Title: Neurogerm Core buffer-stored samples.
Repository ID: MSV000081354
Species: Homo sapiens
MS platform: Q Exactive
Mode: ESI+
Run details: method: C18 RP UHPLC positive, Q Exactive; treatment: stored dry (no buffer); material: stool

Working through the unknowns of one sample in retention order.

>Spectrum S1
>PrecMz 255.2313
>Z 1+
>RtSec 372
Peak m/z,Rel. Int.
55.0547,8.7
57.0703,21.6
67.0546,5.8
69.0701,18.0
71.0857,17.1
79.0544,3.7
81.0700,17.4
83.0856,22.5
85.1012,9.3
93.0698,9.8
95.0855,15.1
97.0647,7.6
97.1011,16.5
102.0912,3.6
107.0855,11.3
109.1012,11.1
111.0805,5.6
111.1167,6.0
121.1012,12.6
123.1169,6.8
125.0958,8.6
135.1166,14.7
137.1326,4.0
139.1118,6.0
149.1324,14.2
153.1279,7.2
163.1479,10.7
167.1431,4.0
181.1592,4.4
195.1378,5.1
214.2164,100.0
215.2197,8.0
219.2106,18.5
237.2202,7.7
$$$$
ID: Neutral losses: 2 H2O to 219.2106. Fragments: 219.2106 C16H27+, 83.0856 C6H11+, 81.0700 C6H9+, 71.0857 C5H11+, 69.0701 C5H9+, 57.0703 C4H9+. Ion formula C16H31O2+; adduct and structure open. Likely class: Fatty Acyls. Estimated probability 1.00.

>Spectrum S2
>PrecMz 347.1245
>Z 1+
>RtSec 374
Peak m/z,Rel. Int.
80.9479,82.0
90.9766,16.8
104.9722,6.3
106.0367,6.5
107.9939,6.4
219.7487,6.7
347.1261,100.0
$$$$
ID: Ion formula C20H20NaO4+; adduct and structure open. Another ion of the same compound would help confirm this.

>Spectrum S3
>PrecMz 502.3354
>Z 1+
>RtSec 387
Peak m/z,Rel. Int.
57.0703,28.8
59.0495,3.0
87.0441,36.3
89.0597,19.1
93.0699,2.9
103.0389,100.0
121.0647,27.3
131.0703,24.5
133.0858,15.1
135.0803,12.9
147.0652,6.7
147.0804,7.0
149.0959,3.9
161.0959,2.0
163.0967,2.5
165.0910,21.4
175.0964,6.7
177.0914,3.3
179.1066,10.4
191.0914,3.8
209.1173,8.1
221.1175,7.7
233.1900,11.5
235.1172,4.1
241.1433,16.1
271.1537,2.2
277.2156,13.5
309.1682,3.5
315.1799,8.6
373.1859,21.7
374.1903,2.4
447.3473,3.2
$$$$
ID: Assigned ions: 373.1859 C18H29O8+, 131.0703 C6H11O3+, 121.0647 C8H9O+, 103.0389 C4H7O3+, 87.0441 C4H7O2+, 57.0703 C4H9+. [M+NH4]+ of C26H44O8; best candidate, uncertain: CC(C)(C)CC(C)(C)c1ccc(OCCOCCOCCOCCOCCOCC(=O)O)cc1. Estimated probability 0.59.
Candidates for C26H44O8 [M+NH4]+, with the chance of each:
CC(C)(C)CC(C)(C)c1ccc(OCCOCCOCCOCCOCCOCC(=O)O)cc1 59%
CCCCCCCCc1ccc(OCCOCCOCCOCCOCCOCC(=O)O)cc1 12%
CCCCCC(C)(C)c1ccc(OCCOCCOCCOCCOCCOCC(=O)O)cc1 3%
something else 26%

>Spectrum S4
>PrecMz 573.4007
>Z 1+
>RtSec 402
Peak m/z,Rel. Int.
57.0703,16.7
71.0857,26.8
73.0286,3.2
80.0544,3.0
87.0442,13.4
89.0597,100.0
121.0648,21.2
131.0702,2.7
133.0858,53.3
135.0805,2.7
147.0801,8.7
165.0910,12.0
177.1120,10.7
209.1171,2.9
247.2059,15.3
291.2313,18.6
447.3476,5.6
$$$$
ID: Assigned ions: 291.2313 C19H31O2+, 121.0648 C8H9O+, 71.0857 C5H11+, 57.0703 C4H9+. [M+H]+ of C31H56O9; a weak lead is CCCCCCCCCc1ccc(OCCOCCOCCOCCOCCOCCOCCOCCO)cc1 or something close to it. Likely class: Phenol ethers. Estimated probability 0.53.
Candidates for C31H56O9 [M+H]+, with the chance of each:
CCCCCCCCCc1ccc(OCCOCCOCCOCCOCCOCCOCCOCCO)cc1 36%
CCCCCCC(C)(C)c1ccc(OCCOCCOCCOCCOCCOCCOCCOCCO)cc1 4%
CCCCC(CCCC)c1ccc(OCCOCCOCCOCCOCCOCCOCCOCCO)cc1 3%
something else 57%

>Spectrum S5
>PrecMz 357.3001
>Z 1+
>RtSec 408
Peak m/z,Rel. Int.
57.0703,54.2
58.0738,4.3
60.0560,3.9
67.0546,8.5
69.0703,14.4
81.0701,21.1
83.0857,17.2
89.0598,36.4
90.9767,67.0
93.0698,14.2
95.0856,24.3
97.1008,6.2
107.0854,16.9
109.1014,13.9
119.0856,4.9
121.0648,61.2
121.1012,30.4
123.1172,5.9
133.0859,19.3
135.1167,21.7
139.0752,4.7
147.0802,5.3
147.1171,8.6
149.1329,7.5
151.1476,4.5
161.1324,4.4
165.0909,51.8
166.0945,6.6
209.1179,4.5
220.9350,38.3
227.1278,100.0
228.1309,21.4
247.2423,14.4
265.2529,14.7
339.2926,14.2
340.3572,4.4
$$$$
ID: Ion formula C21H41O4+; adduct and structure open. Likely class: Glycerolipids. Estimated probability 1.00.

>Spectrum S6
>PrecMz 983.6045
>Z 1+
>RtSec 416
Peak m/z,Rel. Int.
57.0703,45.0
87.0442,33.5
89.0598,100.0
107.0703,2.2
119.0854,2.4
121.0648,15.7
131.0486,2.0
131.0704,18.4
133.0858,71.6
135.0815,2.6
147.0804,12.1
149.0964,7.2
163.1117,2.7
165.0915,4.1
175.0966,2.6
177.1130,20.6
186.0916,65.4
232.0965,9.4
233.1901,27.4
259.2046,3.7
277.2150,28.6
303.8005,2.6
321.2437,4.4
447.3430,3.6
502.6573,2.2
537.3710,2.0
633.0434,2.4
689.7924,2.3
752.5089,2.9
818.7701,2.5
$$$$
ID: Low-mass fragments fit 133.0858 C6H13O3+, 89.0598 C4H9O2+, 57.0703 C4H9+. Commonly read as 133.0858 (polyethylene glycol unit), 89.0598 (polyethylene glycol unit), though other structures fit.

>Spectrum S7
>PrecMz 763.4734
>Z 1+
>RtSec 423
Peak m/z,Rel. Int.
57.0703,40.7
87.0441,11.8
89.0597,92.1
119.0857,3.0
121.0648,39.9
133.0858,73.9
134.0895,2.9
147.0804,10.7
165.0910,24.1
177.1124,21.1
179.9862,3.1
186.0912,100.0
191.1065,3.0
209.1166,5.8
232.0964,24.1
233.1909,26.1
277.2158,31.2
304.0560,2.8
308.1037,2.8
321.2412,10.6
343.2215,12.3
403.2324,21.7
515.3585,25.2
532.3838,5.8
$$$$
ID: Low-mass fragments fit 133.0858 C6H13O3+, 89.0597 C4H9O2+, 57.0703 C4H9+. Commonly read as 133.0858 (polyethylene glycol unit), 89.0597 (polyethylene glycol unit), though other structures fit.

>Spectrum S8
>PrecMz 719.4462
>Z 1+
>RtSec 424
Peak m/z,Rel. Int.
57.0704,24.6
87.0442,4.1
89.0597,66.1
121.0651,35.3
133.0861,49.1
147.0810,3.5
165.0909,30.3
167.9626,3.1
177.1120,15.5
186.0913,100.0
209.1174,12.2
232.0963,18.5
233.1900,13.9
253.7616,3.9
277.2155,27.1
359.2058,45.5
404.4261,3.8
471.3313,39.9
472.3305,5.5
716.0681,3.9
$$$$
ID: Low-mass fragments fit 133.0861 C6H13O3+, 121.0651 C8H9O+, 89.0597 C4H9O2+. Commonly read as 133.0861 (polyethylene glycol unit), 89.0597 (polyethylene glycol unit), though other structures fit. Tentative formulas, best first: C39H63N2O10+, score 0.21.

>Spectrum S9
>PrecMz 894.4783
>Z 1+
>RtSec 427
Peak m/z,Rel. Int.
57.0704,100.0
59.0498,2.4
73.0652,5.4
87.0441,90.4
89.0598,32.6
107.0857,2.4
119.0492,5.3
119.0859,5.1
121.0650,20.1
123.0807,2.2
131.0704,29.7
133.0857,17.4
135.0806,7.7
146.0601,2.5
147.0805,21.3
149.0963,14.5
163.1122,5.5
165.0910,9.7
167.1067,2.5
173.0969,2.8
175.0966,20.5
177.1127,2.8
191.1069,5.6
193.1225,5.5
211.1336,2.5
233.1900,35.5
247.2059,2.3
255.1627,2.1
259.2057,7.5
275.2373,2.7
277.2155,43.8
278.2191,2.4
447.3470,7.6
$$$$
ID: Low-mass fragments fit 89.0598 C4H9O2+, 87.0441 C4H7O2+, 57.0704 C4H9+. Commonly read as 89.0598 (polyethylene glycol unit), though other structures fit.

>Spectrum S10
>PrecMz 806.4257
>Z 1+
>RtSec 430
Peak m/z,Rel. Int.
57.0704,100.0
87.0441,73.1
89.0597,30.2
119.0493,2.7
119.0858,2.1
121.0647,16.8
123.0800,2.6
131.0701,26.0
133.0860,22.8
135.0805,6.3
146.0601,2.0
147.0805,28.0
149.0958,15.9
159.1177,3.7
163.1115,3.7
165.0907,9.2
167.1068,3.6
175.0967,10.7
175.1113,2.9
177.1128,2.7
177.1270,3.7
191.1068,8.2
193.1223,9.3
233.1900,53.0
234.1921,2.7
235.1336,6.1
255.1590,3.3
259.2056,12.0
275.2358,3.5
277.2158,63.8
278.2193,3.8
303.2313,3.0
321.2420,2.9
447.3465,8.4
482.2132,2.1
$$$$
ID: Low-mass fragments fit 89.0597 C4H9O2+, 87.0441 C4H7O2+, 57.0704 C4H9+. Commonly read as 89.0597 (polyethylene glycol unit), though other structures fit.

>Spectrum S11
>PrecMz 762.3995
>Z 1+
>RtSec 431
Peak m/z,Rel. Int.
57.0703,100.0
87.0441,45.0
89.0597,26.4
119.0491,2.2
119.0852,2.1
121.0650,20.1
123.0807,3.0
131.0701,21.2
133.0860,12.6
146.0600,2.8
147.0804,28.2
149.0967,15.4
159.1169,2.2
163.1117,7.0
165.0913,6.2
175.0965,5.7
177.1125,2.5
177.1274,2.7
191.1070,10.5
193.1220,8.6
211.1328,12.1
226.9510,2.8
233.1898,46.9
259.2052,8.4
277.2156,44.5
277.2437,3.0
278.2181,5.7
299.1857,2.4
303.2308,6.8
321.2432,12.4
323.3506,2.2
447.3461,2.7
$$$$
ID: Low-mass fragments fit 89.0597 C4H9O2+, 87.0441 C4H7O2+, 57.0703 C4H9+. Commonly read as 89.0597 (polyethylene glycol unit), though other structures fit.

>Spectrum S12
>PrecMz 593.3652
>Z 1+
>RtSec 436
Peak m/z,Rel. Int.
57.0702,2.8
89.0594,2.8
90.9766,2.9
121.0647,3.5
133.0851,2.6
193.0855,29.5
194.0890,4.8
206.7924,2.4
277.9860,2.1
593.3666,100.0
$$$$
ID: Low-mass fragments fit 121.0647 C8H9O+, 89.0594 C4H9O2+, 57.0702 C4H9+.

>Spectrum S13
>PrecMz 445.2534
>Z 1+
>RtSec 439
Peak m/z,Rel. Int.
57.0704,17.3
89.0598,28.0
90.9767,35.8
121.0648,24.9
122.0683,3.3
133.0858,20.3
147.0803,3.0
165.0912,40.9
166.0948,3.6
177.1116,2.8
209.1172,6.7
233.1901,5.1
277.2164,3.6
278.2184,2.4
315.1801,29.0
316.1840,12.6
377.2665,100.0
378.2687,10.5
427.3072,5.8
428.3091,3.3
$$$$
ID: Low-mass fragments fit 133.0858 C6H13O3+, 121.0648 C8H9O+, 89.0598 C4H9O2+. Commonly read as 133.0858 (polyethylene glycol unit), 89.0598 (polyethylene glycol unit), though other structures fit.

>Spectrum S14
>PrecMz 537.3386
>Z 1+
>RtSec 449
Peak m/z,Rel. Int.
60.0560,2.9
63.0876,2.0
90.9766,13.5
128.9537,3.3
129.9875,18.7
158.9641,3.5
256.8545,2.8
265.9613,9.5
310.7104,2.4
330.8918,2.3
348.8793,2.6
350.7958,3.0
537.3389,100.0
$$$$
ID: Ion formula C28H50NaO8+; adduct and structure open. Another ion of the same compound would help confirm this.

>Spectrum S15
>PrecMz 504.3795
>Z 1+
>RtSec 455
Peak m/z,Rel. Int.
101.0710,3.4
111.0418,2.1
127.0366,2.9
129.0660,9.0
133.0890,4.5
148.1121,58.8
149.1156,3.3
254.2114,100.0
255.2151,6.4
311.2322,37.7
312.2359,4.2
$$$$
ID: Low-mass fragments fit 148.1121 C10H14N+, 129.0660 C5H9N2O2+. Tentative formulas, best first: C29H50N3O4+, score 0.33.

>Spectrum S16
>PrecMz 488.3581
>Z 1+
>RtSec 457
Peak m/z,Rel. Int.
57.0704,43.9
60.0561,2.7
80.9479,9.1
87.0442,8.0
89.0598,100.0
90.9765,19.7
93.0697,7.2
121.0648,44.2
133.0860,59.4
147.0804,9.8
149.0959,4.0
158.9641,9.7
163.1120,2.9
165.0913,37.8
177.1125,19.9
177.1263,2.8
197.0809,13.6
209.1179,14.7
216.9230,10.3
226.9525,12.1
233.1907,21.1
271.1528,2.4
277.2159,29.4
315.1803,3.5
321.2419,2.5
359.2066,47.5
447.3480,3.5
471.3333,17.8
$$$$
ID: Neutral losses: NH3 to 471.3333. Peaks explained: 359.2066 C18H31O7+, 121.0648 C8H9O+. Likely CC(C)(C)CC(C)(C)c1ccc(OCCOCCOCCOCCOCCOCCO)cc1 (C26H46O7, [M+NH4]+). Likely class: Benzene and substituted derivatives. Estimated probability 0.77.
Candidates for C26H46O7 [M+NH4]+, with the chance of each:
CC(C)(C)CC(C)(C)c1ccc(OCCOCCOCCOCCOCCOCCO)cc1 77%
something else 23%
